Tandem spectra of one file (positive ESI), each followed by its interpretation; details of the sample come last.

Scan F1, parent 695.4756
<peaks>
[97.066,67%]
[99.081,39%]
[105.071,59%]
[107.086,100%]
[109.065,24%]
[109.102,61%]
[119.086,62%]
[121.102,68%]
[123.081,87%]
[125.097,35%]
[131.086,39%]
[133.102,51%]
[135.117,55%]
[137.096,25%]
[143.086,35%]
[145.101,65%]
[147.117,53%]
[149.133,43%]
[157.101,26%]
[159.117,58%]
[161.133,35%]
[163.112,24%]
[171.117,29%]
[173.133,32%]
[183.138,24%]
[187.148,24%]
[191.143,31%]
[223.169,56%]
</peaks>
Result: Low-mass fragments fit 173.133 C13H17+, 171.117 C13H15+, 161.133 C12H17+, 159.117 C12H15+, 157.101 C12H13+, 149.133 C11H17+, 147.117 C11H15+, 145.101 C11H13+, 143.086 C11H11+, 133.102 C10H13+, 131.086 C10H11+, 125.097 C8H13O+, 123.081 C8H11O+, 119.086 C9H11+, 109.102 C8H13+, 109.065 C7H9O+, 107.086 C8H11+, 105.071 C8H9+, 99.081 C6H11O+, 97.066 C6H9O+. Tentative formulas, best first: C38H68N2O7P+ (score 0.20, explains 100%); C39H67O10+ (score 0.11, explains 100%). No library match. RT = 933 s

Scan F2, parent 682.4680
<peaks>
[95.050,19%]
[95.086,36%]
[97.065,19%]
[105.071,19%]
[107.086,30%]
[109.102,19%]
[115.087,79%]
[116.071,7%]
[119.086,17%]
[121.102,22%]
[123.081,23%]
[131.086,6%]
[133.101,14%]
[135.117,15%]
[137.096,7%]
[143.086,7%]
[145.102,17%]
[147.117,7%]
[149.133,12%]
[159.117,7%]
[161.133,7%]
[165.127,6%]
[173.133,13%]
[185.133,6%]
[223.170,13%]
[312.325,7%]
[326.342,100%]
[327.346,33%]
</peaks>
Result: Low-mass fragments fit 173.133 C13H17+, 161.133 C12H17+, 159.117 C12H15+, 149.133 C11H17+, 147.117 C11H15+, 145.102 C11H13+, 143.086 C11H11+, 131.086 C10H11+, 123.081 C8H11O+, 119.086 C9H11+, 116.071 C5H10NO2+, 115.087 C5H11N2O+, 109.102 C8H13+, 107.086 C8H11+, 105.071 C8H9+, 97.065 C6H9O+, 95.086 C7H11+, 95.050 C6H7O+. No confident formula. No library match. RT = 931 s

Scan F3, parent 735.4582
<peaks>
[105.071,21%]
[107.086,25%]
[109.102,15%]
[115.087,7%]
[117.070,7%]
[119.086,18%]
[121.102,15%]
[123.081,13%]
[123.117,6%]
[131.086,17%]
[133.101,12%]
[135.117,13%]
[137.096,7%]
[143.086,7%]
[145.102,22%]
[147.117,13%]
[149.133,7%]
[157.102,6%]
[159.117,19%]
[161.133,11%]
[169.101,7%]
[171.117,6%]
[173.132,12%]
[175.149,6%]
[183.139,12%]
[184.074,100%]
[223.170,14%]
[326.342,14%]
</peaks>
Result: Low-mass fragments fit 171.117 C13H15+, 161.133 C12H17+, 159.117 C12H15+, 157.102 C12H13+, 149.133 C11H17+, 147.117 C11H15+, 145.102 C11H13+, 143.086 C11H11+, 133.101 C10H13+, 131.086 C10H11+, 123.117 C9H15+, 123.081 C8H11O+, 119.086 C9H11+, 117.070 C9H9+, 115.087 C5H11N2O+, 109.102 C8H13+, 107.086 C8H11+, 105.071 C8H9+. Tentative formulas, best first: C43H63N2O8+ (score 0.12, explains 92%). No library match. RT = 936 s

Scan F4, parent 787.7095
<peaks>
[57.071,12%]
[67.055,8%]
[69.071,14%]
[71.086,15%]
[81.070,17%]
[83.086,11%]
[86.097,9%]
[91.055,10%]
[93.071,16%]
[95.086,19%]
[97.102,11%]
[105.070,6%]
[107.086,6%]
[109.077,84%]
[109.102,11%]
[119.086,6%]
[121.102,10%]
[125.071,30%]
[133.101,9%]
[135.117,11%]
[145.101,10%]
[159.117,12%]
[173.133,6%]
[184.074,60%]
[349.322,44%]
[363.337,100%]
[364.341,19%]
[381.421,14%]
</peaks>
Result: Low-mass fragments fit 173.133 C13H17+, 159.117 C12H15+, 145.101 C11H13+, 133.101 C10H13+, 125.071 C6H9N2O+, 119.086 C9H11+, 109.102 C8H13+, 109.077 C6H9N2+, 107.086 C8H11+, 105.070 C8H9+, 97.102 C7H13+, 95.086 C7H11+, 93.071 C7H9+, 91.055 C7H7+, 86.097 C5H12N+, 83.086 C6H11+, 81.070 C6H9+, 71.086 C5H11+, 69.071 C5H9+, 67.055 C5H7+, 57.071 C4H9+. No confident formula. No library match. RT = 937 s

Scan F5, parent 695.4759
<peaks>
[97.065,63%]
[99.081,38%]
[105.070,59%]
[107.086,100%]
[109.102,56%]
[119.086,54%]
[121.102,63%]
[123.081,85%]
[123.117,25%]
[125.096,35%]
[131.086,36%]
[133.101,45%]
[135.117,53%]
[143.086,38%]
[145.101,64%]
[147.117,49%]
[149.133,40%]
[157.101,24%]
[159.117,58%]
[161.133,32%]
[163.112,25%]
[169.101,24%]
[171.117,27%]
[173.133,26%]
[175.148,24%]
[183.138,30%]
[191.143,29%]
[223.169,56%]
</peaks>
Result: Low-mass fragments fit 173.133 C13H17+, 171.117 C13H15+, 169.101 C13H13+, 161.133 C12H17+, 159.117 C12H15+, 157.101 C12H13+, 149.133 C11H17+, 147.117 C11H15+, 145.101 C11H13+, 143.086 C11H11+, 133.101 C10H13+, 131.086 C10H11+, 125.096 C8H13O+, 123.117 C9H15+, 123.081 C8H11O+, 119.086 C9H11+, 109.102 C8H13+, 107.086 C8H11+, 105.070 C8H9+, 99.081 C6H11O+, 97.065 C6H9O+. Tentative formulas, best first: C38H68N2O7P+ (score 0.20, explains 100%). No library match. RT = 931 s

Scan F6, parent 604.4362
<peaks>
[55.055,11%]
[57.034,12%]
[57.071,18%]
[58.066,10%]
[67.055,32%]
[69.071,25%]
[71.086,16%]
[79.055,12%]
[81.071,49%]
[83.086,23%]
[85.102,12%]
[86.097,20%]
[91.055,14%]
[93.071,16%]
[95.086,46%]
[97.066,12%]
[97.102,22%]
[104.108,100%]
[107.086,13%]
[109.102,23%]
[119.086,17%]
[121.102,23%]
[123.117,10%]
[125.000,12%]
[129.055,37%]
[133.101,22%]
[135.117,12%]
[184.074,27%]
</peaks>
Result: Tentative formulas, best first: C39H58NO4+ (score 0.58, explains 96%). Under C39H58NO4+: fragments: 133.101 C10H13+, 129.055 C6H9O3+, 123.117 C9H15+, 119.086 C9H11+, 109.102 C8H13+, 107.086 C8H11+, 104.108 C5H14NO+, 97.102 C7H13+, 97.066 C6H9O+, 95.086 C7H11+, 93.071 C7H9+, 91.055 C7H7+, 86.097 C5H12N+, 85.102 C6H13+, 83.086 C6H11+, 81.071 C6H9+, 79.055 C6H7+, 71.086 C5H11+, 69.071 C5H9+, 67.055 C5H7+, 58.066 C3H8N+, 57.071 C4H9+, 57.034 C3H5O+, 55.055 C4H7+. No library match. RT = 934 s

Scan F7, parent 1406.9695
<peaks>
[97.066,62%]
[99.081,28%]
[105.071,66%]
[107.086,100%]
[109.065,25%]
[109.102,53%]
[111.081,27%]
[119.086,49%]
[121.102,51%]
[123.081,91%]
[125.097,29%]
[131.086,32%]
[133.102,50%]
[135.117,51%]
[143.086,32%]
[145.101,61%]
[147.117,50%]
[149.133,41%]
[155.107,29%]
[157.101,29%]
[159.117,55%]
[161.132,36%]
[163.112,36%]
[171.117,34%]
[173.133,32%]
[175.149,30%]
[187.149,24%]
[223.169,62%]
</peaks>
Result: Ion C78H136NO20+, likely [M+NH4]+ of C78H132O20; structure open. Estimated probability 0.83. RT = 934 s.
Peaks: 223.169 = C14H23O2+ | 187.149 = C14H19+ | 175.149 = C13H19+ | 173.133 = C13H17+ | 171.117 = C13H15+ | 163.112 = C11H15O+ | 161.132 = C12H17+ | 159.117 = C12H15+ | 157.101 = C12H13+ | 155.107 = C9H15O2+ | 149.133 = C11H17+ | 147.117 = C11H15+ | 145.101 = C11H13+ | 143.086 = C11H11+ | 133.102 = C10H13+ | 131.086 = C10H11+ | 125.097 = C8H13O+ | 123.081 = C8H11O+ | 119.086 = C9H11+ | 111.081 = C7H11O+ | 109.102 = C8H13+ | 109.065 = C7H9O+ | 107.086 = C8H11+ | 105.071 = C8H9+ | 99.081 = C6H11O+ | 97.066 = C6H9O+
Chance of each structure for C78H132O20 [M+NH4]+: Swinholide A, COC1CC(C)OC(CCC(C)C(O)C(C)C2OC(=O)C=CC(C)=CCC(O)CC3C=CCC(CC(OC)C(C)C(O)CC(O)C(C)C(C(C)C(O)C(C)CCC4CC(OC)CC(C)O4)OC(=O)C=CC(C)=CCC(O)CC4C=CCC(CC(OC)C(C)C(O)CC(O)C2C)O4)O3)C1, p=7% | COC1CC(C)OC(CCC(C)C(O)C(C)C(O)C(C)C2CC(O)C(C)C(OC)CC3CC=CC(CC(O)CC=C(C)C=CC(=O)OC(C(C)CCC4CC(OC)CC(C)O4)C(C)C(O)C(C)C(O)CC(O)C(C)C(OC)CC4CC=CC(CC(O)CC=C(C)C=CC(=O)O2)O4)O3)C1, p=4% | something else, p=89%

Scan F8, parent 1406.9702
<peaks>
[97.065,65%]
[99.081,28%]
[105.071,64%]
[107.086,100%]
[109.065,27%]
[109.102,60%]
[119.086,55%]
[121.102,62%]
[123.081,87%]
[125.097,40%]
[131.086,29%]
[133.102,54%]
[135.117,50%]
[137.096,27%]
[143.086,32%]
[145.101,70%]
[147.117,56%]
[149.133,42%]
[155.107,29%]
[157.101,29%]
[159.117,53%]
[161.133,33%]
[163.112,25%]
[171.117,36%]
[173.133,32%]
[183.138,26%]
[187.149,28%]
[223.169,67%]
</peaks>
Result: Ion C78H136NO20+, likely [M+NH4]+ of C78H132O20; structure open. Estimated probability 0.83. RT = 930 s.
Peaks: 223.169 = C14H23O2+ | 187.149 = C14H19+ | 183.138 = C11H19O2+ | 173.133 = C13H17+ | 171.117 = C13H15+ | 163.112 = C11H15O+ | 161.133 = C12H17+ | 159.117 = C12H15+ | 157.101 = C12H13+ | 155.107 = C9H15O2+ | 149.133 = C11H17+ | 147.117 = C11H15+ | 145.101 = C11H13+ | 143.086 = C11H11+ | 137.096 = C9H13O+ | 133.102 = C10H13+ | 131.086 = C10H11+ | 125.097 = C8H13O+ | 123.081 = C8H11O+ | 119.086 = C9H11+ | 109.102 = C8H13+ | 109.065 = C7H9O+ | 107.086 = C8H11+ | 105.071 = C8H9+ | 99.081 = C6H11O+ | 97.065 = C6H9O+
Chance of each structure for C78H132O20 [M+NH4]+: Swinholide A, COC1CC(C)OC(CCC(C)C(O)C(C)C2OC(=O)C=CC(C)=CCC(O)CC3C=CCC(CC(OC)C(C)C(O)CC(O)C(C)C(C(C)C(O)C(C)CCC4CC(OC)CC(C)O4)OC(=O)C=CC(C)=CCC(O)CC4C=CCC(CC(OC)C(C)C(O)CC(O)C2C)O4)O3)C1, p=7% | COC1CC(C)OC(CCC(C)C(O)C(C)C(O)C(C)C2CC(O)C(C)C(OC)CC3CC=CC(CC(O)CC=C(C)C=CC(=O)OC(C(C)CCC4CC(OC)CC(C)O4)C(C)C(O)C(C)C(O)CC(O)C(C)C(OC)CC4CC=CC(CC(O)CC=C(C)C=CC(=O)O2)O4)O3)C1, p=4% | something else, p=89%

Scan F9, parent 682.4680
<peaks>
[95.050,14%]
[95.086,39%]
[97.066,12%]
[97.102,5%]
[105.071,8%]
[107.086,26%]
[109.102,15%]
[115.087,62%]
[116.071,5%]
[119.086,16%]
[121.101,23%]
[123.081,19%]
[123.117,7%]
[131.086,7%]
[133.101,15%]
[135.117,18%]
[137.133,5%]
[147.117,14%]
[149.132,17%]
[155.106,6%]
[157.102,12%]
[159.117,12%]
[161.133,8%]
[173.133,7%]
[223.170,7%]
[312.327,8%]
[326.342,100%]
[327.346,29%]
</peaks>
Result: Low-mass fragments fit 173.133 C13H17+, 161.133 C12H17+, 159.117 C12H15+, 157.102 C12H13+, 147.117 C11H15+, 137.133 C10H17+, 133.101 C10H13+, 131.086 C10H11+, 123.117 C9H15+, 123.081 C8H11O+, 119.086 C9H11+, 116.071 C5H10NO2+, 115.087 C5H11N2O+, 109.102 C8H13+, 107.086 C8H11+, 105.071 C8H9+, 97.102 C7H13+, 97.066 C6H9O+, 95.086 C7H11+, 95.050 C6H7O+. No confident formula. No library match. RT = 932 s

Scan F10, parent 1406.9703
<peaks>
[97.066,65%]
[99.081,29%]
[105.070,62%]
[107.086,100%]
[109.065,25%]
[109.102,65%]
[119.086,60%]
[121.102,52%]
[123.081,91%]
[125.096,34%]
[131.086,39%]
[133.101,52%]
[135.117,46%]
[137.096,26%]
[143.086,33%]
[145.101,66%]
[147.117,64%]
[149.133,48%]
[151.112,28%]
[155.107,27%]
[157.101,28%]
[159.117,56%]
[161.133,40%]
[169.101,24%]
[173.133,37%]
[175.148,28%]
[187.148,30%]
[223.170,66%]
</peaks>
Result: Ion C78H136NO20+, likely [M+NH4]+ of C78H132O20; structure open. Estimated probability 0.83. RT = 936 s.
Peaks: 223.170 = C14H23O2+ | 187.148 = C14H19+ | 175.148 = C13H19+ | 173.133 = C13H17+ | 169.101 = C13H13+ | 161.133 = C12H17+ | 159.117 = C12H15+ | 157.101 = C12H13+ | 155.107 = C9H15O2+ | 151.112 = C10H15O+ | 149.133 = C11H17+ | 147.117 = C11H15+ | 145.101 = C11H13+ | 143.086 = C11H11+ | 137.096 = C9H13O+ | 133.101 = C10H13+ | 131.086 = C10H11+ | 125.096 = C8H13O+ | 123.081 = C8H11O+ | 119.086 = C9H11+ | 109.102 = C8H13+ | 109.065 = C7H9O+ | 107.086 = C8H11+ | 105.070 = C8H9+ | 99.081 = C6H11O+ | 97.066 = C6H9O+
Chance of each structure for C78H132O20 [M+NH4]+: Swinholide A, COC1CC(C)OC(CCC(C)C(O)C(C)C2OC(=O)C=CC(C)=CCC(O)CC3C=CCC(CC(OC)C(C)C(O)CC(O)C(C)C(C(C)C(O)C(C)CCC4CC(OC)CC(C)O4)OC(=O)C=CC(C)=CCC(O)CC4C=CCC(CC(OC)C(C)C(O)CC(O)C2C)O4)O3)C1, p=7% | COC1CC(C)OC(CCC(C)C(O)C(C)C(O)C(C)C2CC(O)C(C)C(OC)CC3CC=CC(CC(O)CC=C(C)C=CC(=O)OC(C(C)CCC4CC(OC)CC(C)O4)C(C)C(O)C(C)C(O)CC(O)C(C)C(OC)CC4CC=CC(CC(O)CC=C(C)C=CC(=O)O2)O4)O3)C1, p=4% | something else, p=89%

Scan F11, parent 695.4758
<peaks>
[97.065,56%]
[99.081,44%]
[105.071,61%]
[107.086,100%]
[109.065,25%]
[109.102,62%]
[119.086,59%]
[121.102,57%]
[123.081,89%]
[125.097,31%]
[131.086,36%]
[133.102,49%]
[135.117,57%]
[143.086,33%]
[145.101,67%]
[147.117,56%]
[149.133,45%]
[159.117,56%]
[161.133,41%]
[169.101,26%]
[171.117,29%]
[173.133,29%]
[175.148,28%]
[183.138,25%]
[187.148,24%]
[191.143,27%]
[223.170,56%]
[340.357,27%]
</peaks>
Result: Low-mass fragments fit 173.133 C13H17+, 171.117 C13H15+, 169.101 C13H13+, 161.133 C12H17+, 159.117 C12H15+, 149.133 C11H17+, 147.117 C11H15+, 145.101 C11H13+, 143.086 C11H11+, 133.102 C10H13+, 131.086 C10H11+, 125.097 C8H13O+, 123.081 C8H11O+, 119.086 C9H11+, 109.102 C8H13+, 109.065 C7H9O+, 107.086 C8H11+, 105.071 C8H9+, 99.081 C6H11O+, 97.065 C6H9O+. Tentative formulas, best first: C38H68N2O7P+ (score 0.20, explains 100%). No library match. RT = 935 s

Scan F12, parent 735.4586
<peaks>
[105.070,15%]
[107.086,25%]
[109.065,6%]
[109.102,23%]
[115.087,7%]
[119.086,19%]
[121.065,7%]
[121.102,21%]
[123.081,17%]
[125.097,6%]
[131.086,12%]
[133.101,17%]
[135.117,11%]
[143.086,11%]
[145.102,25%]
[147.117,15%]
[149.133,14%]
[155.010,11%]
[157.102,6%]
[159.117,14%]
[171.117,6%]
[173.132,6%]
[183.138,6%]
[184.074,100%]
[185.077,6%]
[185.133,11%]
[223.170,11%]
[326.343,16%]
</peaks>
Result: Low-mass fragments fit 173.132 C13H17+, 171.117 C13H15+, 159.117 C12H15+, 157.102 C12H13+, 149.133 C11H17+, 147.117 C11H15+, 145.102 C11H13+, 143.086 C11H11+, 133.101 C10H13+, 131.086 C10H11+, 125.097 C8H13O+, 123.081 C8H11O+, 121.065 C8H9O+, 119.086 C9H11+, 115.087 C5H11N2O+, 109.102 C8H13+, 109.065 C7H9O+, 107.086 C8H11+, 105.070 C8H9+. No confident formula. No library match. RT = 936 s

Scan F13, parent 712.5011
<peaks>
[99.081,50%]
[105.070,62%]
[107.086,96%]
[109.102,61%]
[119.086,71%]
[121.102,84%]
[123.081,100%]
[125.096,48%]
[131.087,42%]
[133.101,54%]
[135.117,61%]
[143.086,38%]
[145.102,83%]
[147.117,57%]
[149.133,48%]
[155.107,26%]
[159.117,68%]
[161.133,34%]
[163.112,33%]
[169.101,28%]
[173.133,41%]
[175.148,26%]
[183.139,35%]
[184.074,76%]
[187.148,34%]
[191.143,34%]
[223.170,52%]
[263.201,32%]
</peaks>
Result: Low-mass fragments fit 173.133 C13H17+, 169.101 C13H13+, 161.133 C12H17+, 159.117 C12H15+, 149.133 C11H17+, 145.102 C11H13+, 143.086 C11H11+, 133.101 C10H13+, 131.087 C10H11+, 125.096 C8H13O+, 123.081 C8H11O+, 119.086 C9H11+, 109.102 C8H13+, 107.086 C8H11+, 105.070 C8H9+, 99.081 C6H11O+. Tentative formulas, best first: C39H70NO10+ (score 0.34, explains 95%). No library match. RT = 932 s

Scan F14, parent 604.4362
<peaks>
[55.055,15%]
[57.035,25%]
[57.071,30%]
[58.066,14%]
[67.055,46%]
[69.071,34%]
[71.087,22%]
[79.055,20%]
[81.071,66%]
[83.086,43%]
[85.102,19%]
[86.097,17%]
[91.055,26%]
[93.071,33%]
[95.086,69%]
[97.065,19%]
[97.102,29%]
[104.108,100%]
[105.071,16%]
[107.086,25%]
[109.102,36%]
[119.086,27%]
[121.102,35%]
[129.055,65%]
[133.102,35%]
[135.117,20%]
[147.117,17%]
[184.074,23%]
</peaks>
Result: Low-mass fragments fit 147.117 C11H15+, 133.102 C10H13+, 129.055 C6H9O3+, 119.086 C9H11+, 109.102 C8H13+, 107.086 C8H11+, 105.071 C8H9+, 104.108 C5H14NO+, 97.102 C7H13+, 97.065 C6H9O+, 95.086 C7H11+, 93.071 C7H9+, 91.055 C7H7+, 86.097 C5H12N+, 85.102 C6H13+, 83.086 C6H11+, 81.071 C6H9+, 79.055 C6H7+, 69.071 C5H9+, 67.055 C5H7+, 58.066 C3H8N+. Tentative formulas, best first: C39H58NO4+ (score 0.46, explains 88%). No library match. RT = 934 s

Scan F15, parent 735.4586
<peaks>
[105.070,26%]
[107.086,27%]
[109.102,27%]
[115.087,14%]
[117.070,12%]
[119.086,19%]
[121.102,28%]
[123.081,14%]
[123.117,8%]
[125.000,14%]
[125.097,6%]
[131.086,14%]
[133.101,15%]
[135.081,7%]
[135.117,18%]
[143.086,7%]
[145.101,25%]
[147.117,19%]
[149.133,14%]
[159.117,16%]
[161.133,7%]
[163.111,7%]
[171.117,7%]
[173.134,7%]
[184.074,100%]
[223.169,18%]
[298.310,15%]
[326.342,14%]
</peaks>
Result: Low-mass fragments fit 173.134 C13H17+, 171.117 C13H15+, 161.133 C12H17+, 159.117 C12H15+, 149.133 C11H17+, 147.117 C11H15+, 145.101 C11H13+, 143.086 C11H11+, 133.101 C10H13+, 131.086 C10H11+, 125.097 C8H13O+, 123.117 C9H15+, 119.086 C9H11+, 117.070 C9H9+, 115.087 C5H11N2O+, 109.102 C8H13+, 107.086 C8H11+, 105.070 C8H9+. No confident formula. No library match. RT = 936 s

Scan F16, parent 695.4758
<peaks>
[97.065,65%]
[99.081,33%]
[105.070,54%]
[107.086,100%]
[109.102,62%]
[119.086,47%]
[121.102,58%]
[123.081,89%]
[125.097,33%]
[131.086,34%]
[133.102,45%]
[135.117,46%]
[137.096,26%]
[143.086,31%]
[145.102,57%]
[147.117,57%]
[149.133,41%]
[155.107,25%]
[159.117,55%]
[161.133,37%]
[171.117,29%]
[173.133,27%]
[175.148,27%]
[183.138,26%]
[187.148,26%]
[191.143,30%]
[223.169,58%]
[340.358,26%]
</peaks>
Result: Low-mass fragments fit 173.133 C13H17+, 171.117 C13H15+, 161.133 C12H17+, 159.117 C12H15+, 149.133 C11H17+, 147.117 C11H15+, 145.102 C11H13+, 143.086 C11H11+, 133.102 C10H13+, 131.086 C10H11+, 125.097 C8H13O+, 123.081 C8H11O+, 119.086 C9H11+, 109.102 C8H13+, 107.086 C8H11+, 105.070 C8H9+, 99.081 C6H11O+, 97.065 C6H9O+. Tentative formulas, best first: C38H68N2O7P+ (score 0.21, explains 100%). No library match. RT = 935 s

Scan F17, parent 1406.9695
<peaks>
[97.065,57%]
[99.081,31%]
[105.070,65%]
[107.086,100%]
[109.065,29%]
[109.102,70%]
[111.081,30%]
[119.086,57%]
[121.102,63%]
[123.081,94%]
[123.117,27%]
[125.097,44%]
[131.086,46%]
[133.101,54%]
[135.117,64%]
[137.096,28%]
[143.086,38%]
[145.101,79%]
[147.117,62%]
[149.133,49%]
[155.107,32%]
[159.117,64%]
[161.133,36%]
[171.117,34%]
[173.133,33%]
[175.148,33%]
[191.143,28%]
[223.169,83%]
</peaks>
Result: Ion C78H136NO20+, likely [M+NH4]+ of C78H132O20; structure open. Estimated probability 0.83. RT = 933 s.
Peaks: 223.169 = C14H23O2+ | 191.143 = C13H19O+ | 175.148 = C13H19+ | 173.133 = C13H17+ | 171.117 = C13H15+ | 161.133 = C12H17+ | 159.117 = C12H15+ | 155.107 = C9H15O2+ | 149.133 = C11H17+ | 147.117 = C11H15+ | 145.101 = C11H13+ | 143.086 = C11H11+ | 137.096 = C9H13O+ | 133.101 = C10H13+ | 131.086 = C10H11+ | 125.097 = C8H13O+ | 123.117 = C9H15+ | 123.081 = C8H11O+ | 119.086 = C9H11+ | 111.081 = C7H11O+ | 109.102 = C8H13+ | 109.065 = C7H9O+ | 107.086 = C8H11+ | 105.070 = C8H9+ | 99.081 = C6H11O+ | 97.065 = C6H9O+
Chance of each structure for C78H132O20 [M+NH4]+: Swinholide A, COC1CC(C)OC(CCC(C)C(O)C(C)C2OC(=O)C=CC(C)=CCC(O)CC3C=CCC(CC(OC)C(C)C(O)CC(O)C(C)C(C(C)C(O)C(C)CCC4CC(OC)CC(C)O4)OC(=O)C=CC(C)=CCC(O)CC4C=CCC(CC(OC)C(C)C(O)CC(O)C2C)O4)O3)C1, p=7% | COC1CC(C)OC(CCC(C)C(O)C(C)C(O)C(C)C2CC(O)C(C)C(OC)CC3CC=CC(CC(O)CC=C(C)C=CC(=O)OC(C(C)CCC4CC(OC)CC(C)O4)C(C)C(O)C(C)C(O)CC(O)C(C)C(OC)CC4CC=CC(CC(O)CC=C(C)C=CC(=O)O2)O4)O3)C1, p=4% | something else, p=89%

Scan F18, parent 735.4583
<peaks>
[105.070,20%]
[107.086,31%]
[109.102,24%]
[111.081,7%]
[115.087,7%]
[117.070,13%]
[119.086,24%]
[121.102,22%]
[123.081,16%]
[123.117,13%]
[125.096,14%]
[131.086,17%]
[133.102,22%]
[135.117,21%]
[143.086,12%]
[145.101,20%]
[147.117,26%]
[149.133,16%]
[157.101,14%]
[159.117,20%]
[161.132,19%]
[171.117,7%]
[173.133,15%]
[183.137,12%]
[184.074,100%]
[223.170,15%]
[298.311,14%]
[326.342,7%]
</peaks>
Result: Low-mass fragments fit 173.133 C13H17+, 161.132 C12H17+, 159.117 C12H15+, 157.101 C12H13+, 149.133 C11H17+, 147.117 C11H15+, 145.101 C11H13+, 143.086 C11H11+, 133.102 C10H13+, 131.086 C10H11+, 125.096 C8H13O+, 123.117 C9H15+, 123.081 C8H11O+, 119.086 C9H11+, 117.070 C9H9+, 115.087 C5H11N2O+, 111.081 C7H11O+, 109.102 C8H13+, 107.086 C8H11+, 105.070 C8H9+. Tentative formulas, best first: C43H63N2O8+ (score 0.10, explains 100%). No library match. RT = 930 s

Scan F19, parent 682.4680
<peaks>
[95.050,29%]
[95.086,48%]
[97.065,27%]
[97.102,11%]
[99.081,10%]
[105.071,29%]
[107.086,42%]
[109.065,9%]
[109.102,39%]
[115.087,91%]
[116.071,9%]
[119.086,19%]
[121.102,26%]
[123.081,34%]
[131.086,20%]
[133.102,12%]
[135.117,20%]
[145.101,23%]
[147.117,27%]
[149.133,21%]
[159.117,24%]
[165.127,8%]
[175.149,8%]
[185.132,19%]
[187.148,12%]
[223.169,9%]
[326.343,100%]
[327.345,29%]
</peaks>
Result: Low-mass fragments fit 159.117 C12H15+, 149.133 C11H17+, 147.117 C11H15+, 145.101 C11H13+, 133.102 C10H13+, 131.086 C10H11+, 123.081 C8H11O+, 119.086 C9H11+, 116.071 C5H10NO2+, 115.087 C5H11N2O+, 109.102 C8H13+, 107.086 C8H11+, 105.071 C8H9+, 99.081 C6H11O+, 97.102 C7H13+, 97.065 C6H9O+, 95.086 C7H11+, 95.050 C6H7O+. No confident formula. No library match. RT = 930 s

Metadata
Organism or sample type: Theonella swinhoei
Acquired on: Q Exactive
Preparation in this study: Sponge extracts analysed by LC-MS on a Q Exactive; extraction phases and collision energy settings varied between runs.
Extract: 1-phase extraction
Dataset: Theonella swinhoei (white chemotype)
